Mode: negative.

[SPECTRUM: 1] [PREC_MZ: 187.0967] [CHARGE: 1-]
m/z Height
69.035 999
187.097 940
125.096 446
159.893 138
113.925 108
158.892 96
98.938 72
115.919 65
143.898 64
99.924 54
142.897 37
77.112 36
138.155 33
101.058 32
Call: Reads as inorganic or metal-containing ion. A better scan would help confirm this. Estimated probability 0.78. Retention time: 474 s. CE 21.5.

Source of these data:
Sample origin: Solanum lycopersicum
Acquired on: Thermo Q Exactive Plus Orbitrap
Extract: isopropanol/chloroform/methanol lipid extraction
Material: roots
Strain: Moneymaker
Method: C30 reversed phase, negative mode
Treatment: hypoxia (48 h waterlogging)
Data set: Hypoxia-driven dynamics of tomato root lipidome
